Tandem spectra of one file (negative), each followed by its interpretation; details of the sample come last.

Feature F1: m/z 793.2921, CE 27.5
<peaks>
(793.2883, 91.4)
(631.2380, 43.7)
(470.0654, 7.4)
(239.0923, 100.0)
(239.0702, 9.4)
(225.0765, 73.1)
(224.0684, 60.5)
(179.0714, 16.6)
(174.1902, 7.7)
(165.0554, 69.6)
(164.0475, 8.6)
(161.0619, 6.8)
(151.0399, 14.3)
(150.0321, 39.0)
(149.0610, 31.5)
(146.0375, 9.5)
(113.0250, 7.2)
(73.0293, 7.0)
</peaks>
Small ions: 113.0250 C5H5O3-, 73.0293 C3H5O2-.

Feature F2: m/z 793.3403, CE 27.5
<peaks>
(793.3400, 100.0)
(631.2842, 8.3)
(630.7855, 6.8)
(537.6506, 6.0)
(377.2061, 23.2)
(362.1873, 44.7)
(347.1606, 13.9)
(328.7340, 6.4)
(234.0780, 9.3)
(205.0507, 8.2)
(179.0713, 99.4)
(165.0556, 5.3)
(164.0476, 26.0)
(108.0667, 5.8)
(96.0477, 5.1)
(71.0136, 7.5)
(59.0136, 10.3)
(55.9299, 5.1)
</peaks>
Small ions: 108.0667 C3H10NO3-, 71.0136 C3H3O2-, 59.0136 C2H3O2-.

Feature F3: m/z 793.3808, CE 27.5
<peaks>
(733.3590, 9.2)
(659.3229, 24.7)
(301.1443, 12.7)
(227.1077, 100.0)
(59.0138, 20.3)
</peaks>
Ion formula probably C44H57O13-.
Possible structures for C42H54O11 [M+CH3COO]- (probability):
- CC(C)(c1ccc(OCC(O)CO)cc1)c1ccc(OCC(O)COC(CO)COc2ccc(C(C)(C)c3ccc(OCC(O)CO)cc3)cc2)cc1, p=0.43
- other, p=0.57

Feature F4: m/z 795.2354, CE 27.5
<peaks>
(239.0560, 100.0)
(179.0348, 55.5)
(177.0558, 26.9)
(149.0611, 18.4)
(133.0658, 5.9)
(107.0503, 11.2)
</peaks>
Ion formula probably C36H43O20-.

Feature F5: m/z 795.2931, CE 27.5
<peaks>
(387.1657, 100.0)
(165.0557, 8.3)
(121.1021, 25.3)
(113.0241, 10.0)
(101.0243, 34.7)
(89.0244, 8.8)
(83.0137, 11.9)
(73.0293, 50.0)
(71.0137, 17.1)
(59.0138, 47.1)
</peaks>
Ion formula probably C34H51O21-.

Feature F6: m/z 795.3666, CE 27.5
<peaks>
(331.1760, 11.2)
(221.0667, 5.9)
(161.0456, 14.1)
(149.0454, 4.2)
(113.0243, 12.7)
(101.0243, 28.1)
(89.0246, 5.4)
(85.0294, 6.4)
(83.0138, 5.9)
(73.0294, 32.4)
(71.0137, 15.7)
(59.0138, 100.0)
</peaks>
Ion formula probably C36H59O19-.

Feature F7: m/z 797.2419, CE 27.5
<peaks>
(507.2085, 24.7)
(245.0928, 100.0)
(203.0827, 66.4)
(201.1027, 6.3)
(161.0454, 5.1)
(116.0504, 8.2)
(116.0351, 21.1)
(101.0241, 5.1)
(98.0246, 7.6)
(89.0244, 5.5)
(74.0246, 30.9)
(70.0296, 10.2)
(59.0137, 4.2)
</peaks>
Small ions: 116.0504 C8H6N-, 116.0351 C4H6NO3-, 98.0246 C4H4NO2-, 74.0246 C2H4NO2-, 70.0296 C3H4NO-.

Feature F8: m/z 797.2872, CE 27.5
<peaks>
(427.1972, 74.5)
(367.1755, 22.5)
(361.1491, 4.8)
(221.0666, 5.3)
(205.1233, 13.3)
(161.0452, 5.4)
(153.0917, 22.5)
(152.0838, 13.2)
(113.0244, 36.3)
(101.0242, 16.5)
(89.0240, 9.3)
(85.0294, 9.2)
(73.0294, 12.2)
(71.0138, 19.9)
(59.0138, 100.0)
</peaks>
Ion formula probably C37H49O19-.

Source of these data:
Source given for the study: Selaginella moellendorffii
MS platform: Q Exactive
Dataset: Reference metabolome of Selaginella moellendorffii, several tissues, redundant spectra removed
